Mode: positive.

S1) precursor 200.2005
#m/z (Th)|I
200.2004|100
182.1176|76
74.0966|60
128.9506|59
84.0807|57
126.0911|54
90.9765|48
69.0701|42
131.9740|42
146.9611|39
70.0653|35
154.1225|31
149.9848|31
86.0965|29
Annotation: Best ion formula, uncertain: C12H26NO+. RT = 6.9 min

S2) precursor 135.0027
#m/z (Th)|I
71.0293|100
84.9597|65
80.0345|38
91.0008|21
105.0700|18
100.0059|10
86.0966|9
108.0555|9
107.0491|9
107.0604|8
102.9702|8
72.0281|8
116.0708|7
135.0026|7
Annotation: No formula scored well. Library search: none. RT = 6.9 min

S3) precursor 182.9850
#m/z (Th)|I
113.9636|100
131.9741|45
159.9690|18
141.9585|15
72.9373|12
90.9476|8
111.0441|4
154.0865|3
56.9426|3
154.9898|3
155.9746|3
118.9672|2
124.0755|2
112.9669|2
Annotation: Likely inorganic or metal-containing ion. (p = 0.80). RT = 7.0 min

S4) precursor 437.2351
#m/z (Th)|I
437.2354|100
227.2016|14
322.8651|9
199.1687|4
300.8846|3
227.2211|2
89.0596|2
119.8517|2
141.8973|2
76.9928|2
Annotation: [M+Na]+ of C18H38O10, probably Nonaethylene glycol, OCCOCCOCCOCCOCCOCCOCCOCCOCCO. Class: Organooxygen compounds. Another ion of the same compound would help confirm this. (p = 0.86). RT = 7.0 min.
Peaks:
  89.0596 C4H9O2+
  199.1687 C12H23O2+
  227.2016 C14H27O2+
  437.2354 C18H38NaO10+ (precursor)

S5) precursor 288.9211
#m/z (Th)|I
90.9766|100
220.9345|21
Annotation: Likely inorganic or metal-containing ion. A better scan would help confirm this. (p = 0.78). RT = 7.0 min

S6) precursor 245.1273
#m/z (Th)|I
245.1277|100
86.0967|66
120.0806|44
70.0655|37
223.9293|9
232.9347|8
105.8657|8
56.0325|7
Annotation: Likely cyclo(L-Phe-D-Pro), O=C1NC(Cc2ccccc2)C(=O)N2CCCC12 or a close isomer (C14H16N2O2, [M+H]+). A better scan would help confirm this. (p = 0.71). RT = 7.0 min.
Chance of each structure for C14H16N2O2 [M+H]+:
  cyclo(L-Phe-D-Pro), O=C1NC(Cc2ccccc2)C(=O)N2CCCC12 71%
  something else 29%
Peaks:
  70.0655 C4H8N+
  86.0967 C5H12N+
  120.0806 C8H10N+
  245.1277 C14H17N2O2+ (precursor)

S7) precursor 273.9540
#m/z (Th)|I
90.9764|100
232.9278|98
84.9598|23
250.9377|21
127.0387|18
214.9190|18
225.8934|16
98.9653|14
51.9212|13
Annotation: Likely inorganic or metal-containing ion. (p = 0.80). RT = 7.0 min

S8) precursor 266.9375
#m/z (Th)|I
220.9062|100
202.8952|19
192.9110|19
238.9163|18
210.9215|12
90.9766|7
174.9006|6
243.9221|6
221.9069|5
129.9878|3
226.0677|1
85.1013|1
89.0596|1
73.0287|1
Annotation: Likely inorganic or metal-containing ion. (p = 0.80). RT = 7.1 min

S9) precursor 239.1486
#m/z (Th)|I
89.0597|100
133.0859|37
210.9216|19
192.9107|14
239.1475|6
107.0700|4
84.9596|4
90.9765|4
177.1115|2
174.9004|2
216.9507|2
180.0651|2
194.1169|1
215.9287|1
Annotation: [M+H]+ of C10H22O6, probably pentaethylene glycol, OCCOCCOCCOCCOCCO. Class: Organooxygen compounds. (p = 0.86). RT = 7.1 min.
Chance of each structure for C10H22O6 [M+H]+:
  pentaethylene glycol, OCCOCCOCCOCCOCCO 86%
  something else 14%
Peaks:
  89.0597 C4H9O2+
  107.0700 C4H11O3+
  133.0859 C6H13O3+
  239.1475 C10H23O6+ (precursor)

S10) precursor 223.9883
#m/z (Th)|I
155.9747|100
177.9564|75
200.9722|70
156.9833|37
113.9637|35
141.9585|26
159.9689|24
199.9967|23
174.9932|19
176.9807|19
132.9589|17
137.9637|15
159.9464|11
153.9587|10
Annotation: Likely inorganic or metal-containing ion. (p = 0.80). RT = 7.1 min

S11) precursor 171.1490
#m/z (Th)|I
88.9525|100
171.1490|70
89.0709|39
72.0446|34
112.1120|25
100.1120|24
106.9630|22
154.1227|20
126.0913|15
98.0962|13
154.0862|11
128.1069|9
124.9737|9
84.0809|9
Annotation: C9H19N2O+; most likely C9H18N2O as [M+H]+. No structure assigned. (p = 0.82). RT = 7.1 min.
Peaks:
  72.0446 C3H6NO+ (C6H13N lost)
  84.0809 C5H10N+ (C4H9NO lost)
  89.0709 C3H9N2O+ (C6H10 lost)
  98.0962 C6H12N+ (C3H7NO lost)
  100.1120 C6H14N+ (C3H5NO lost)
  112.1120 C7H14N+ (C2H5NO lost)
  126.0913 C7H12NO+ (C2H7N lost)
  128.1069 C7H14NO+ (C2H5N lost)
  154.1227 C9H16NO+ (NH3 lost)
  171.1490 C9H19N2O+ (precursor)

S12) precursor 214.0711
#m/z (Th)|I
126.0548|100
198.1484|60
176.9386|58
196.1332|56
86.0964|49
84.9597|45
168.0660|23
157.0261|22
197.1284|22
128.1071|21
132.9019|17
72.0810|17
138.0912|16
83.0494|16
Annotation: Best ion formula, uncertain: C9H12NO5+. RT = 7.1 min

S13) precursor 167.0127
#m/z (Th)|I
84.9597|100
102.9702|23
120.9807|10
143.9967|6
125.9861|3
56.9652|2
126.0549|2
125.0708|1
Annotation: Likely inorganic or metal-containing ion. (p = 0.80). RT = 7.2 min

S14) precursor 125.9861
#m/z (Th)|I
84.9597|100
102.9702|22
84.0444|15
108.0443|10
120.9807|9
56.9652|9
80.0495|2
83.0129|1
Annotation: Likely calcium adduct ion: CaC3H4NO2+. (p = 0.65). RT = 7.2 min

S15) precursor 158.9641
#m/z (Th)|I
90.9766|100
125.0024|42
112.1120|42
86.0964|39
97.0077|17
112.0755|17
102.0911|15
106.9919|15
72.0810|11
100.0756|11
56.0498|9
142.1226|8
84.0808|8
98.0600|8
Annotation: No formula scored well. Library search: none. RT = 7.2 min

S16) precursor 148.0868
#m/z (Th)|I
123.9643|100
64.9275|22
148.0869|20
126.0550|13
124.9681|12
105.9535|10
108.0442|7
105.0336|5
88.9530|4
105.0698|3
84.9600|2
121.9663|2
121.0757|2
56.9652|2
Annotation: Best ion formula, uncertain: C8H10N3+. A better scan would help confirm this. Some main peaks are unassigned, so the spectrum may be mixed. RT = 7.2 min

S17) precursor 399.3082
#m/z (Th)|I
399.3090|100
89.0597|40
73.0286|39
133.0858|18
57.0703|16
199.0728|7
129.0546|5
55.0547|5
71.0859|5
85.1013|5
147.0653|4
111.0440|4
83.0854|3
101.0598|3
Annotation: C21H44NaO5+; most likely C21H44O5 as [M+Na]+. No structure assigned. Class: Organooxygen compounds. Another ion of the same compound would help confirm this. (p = 0.81). RT = 7.2 min.
Peaks:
  55.0547 C4H7+
  57.0703 C4H9+
  71.0859 C5H11+
  73.0286 C3H5O2+
  83.0854 C6H11+
  85.1013 C6H13+
  101.0598 C5H9O2+
  111.0440 C6H7O2+
  129.0546 C6H9O3+
  147.0653 C6H11O4+
  399.3090 C21H44NaO5+ (precursor)

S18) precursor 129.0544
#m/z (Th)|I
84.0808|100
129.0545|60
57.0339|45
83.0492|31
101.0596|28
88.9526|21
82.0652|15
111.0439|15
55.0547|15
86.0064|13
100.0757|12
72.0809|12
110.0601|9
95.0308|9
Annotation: Losses from the precursor: H2O to 111.0439, CO to 101.0596, CH2O2 to 83.0492, C2H2O3 to 55.0547. Low-mass fragments fit 101.0596 C5H9O2+, 83.0492 C5H7O+, 57.0339 C3H5O+, 55.0547 C4H7+. No formula scored well. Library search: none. RT = 7.2 min

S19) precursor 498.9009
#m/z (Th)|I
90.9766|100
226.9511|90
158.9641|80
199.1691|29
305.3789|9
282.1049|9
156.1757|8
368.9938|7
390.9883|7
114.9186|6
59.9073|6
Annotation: Likely salt cluster ion: C7H3O10F6Na6+. (p = 0.96). RT = 7.2 min

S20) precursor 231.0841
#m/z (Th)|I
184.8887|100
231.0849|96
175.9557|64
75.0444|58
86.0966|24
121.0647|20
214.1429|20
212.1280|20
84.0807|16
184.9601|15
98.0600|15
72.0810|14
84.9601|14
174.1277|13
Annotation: Low-mass fragments fit 121.0647 C8H9O+, 98.0600 C5H8NO+, 84.0807 C5H10N+, 75.0444 C3H7O2+, 72.0810 C4H10N+. Often a marker: 84.0807 (lysine or pipecolate immonium); isomers are possible. No formula scored well. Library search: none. RT = 7.2 min

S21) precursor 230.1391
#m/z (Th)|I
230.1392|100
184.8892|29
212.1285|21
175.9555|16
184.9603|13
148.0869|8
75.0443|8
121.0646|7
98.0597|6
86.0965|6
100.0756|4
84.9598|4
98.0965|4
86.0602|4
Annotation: Best ion formula, uncertain: C11H20NO4+. RT = 7.2 min

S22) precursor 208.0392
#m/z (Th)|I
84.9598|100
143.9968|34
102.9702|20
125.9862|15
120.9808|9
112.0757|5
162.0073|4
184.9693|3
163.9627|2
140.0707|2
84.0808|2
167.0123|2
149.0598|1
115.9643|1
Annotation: Likely calcium adduct ion: CaC7H10N3O2+. (p = 0.80). RT = 7.2 min

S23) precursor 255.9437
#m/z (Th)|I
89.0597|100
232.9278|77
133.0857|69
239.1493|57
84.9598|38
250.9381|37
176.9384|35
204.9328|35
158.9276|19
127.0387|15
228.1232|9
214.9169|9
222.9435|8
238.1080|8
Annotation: Likely inorganic or metal-containing ion. (p = 0.80). RT = 7.3 min

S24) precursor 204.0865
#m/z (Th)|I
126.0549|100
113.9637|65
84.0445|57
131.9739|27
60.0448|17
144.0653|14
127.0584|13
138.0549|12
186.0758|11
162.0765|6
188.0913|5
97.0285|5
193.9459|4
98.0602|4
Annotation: Tentatively N-acetylglucosamine, CC(=O)NC1C(O)OC(CO)C(O)C1O or a related isomer (C8H15NO6, [M+H-H2O]+). Class: Organooxygen compounds. (p = 0.70). RT = 7.3 min.
Chance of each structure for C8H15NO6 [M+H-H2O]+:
  N-acetylglucosamine, CC(=O)NC1C(O)OC(CO)C(O)C1O 38%
  N-Acetyl-D-Mannosamine, CC(=O)NC(C=O)C(O)C(O)C(O)CO 5%
  something else 57%
Peaks:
  60.0448 C2H6NO+
  84.0445 C4H6NO+
  97.0285 C5H5O2+
  98.0602 C5H8NO+
  126.0549 C6H8NO2+ (C2H6O3 lost)
  138.0549 C7H8NO2+ (CH6O3 lost)
  144.0653 C6H10NO3+ (C2H4O2 lost)
  162.0765 C6H12NO4+ (C2H2O lost)
  186.0758 C8H12NO4+ (H2O lost)

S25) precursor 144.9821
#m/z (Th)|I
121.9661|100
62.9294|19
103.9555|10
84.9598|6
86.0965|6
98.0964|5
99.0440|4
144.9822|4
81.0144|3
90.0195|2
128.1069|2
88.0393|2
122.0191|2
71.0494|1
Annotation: Likely inorganic or metal-containing ion. (p = 0.80). RT = 7.3 min

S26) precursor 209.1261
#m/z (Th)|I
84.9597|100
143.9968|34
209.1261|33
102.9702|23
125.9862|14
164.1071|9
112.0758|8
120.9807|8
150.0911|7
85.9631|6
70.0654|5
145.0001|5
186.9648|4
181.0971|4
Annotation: Best ion formula, uncertain: C9H18N2NaO2+. Another ion of the same compound would help confirm this. Some main peaks are unassigned, so the spectrum may be mixed. RT = 7.3 min

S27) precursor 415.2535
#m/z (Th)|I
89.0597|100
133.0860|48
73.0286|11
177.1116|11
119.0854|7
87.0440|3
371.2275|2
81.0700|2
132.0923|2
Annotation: [M+H]+ of C18H38O10, probably Nonaethylene glycol, OCCOCCOCCOCCOCCOCCOCCOCCOCCO. Class: Organooxygen compounds. (p = 0.89). RT = 7.3 min.
Chance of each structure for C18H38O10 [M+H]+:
  Nonaethylene glycol, OCCOCCOCCOCCOCCOCCOCCOCCOCCO 89%
  something else 11%
Peaks:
  73.0286 C3H5O2+
  89.0597 C4H9O2+
  119.0854 C9H11+
  133.0860 C6H13O3+
  177.1116 C8H17O4+

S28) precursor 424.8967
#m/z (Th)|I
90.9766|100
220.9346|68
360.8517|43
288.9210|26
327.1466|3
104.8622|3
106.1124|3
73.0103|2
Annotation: Likely inorganic or metal-containing ion. (p = 0.80). RT = 7.3 min

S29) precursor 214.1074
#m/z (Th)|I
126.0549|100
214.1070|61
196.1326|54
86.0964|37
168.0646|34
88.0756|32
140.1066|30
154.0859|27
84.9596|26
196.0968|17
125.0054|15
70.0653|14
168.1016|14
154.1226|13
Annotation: C10H16NO4+; most likely C10H15NO4 as [M+H]+. No structure assigned. (p = 0.81). RT = 7.3 min.
Peaks:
  70.0653 C4H8N+
  86.0964 C5H12N+
  88.0756 C4H10NO+
  126.0549 C6H8NO2+ (C4H8O2 lost)
  140.1066 C8H14NO+ (C2H2O3 lost)
  154.0859 C8H12NO2+ (C2H4O2 lost)
  168.0646 C8H10NO3+ (C2H6O lost)
  168.1016 C9H14NO2+ (CH2O2 lost)
  196.0968 C10H14NO3+ (H2O lost)
  214.1070 C10H16NO4+ (precursor)

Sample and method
Instrument: Q Exactive
Study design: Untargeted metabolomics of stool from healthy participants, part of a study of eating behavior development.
Run type: blank
Method: C18 RP-UHPLC, Q Exactive, positive mode
Study: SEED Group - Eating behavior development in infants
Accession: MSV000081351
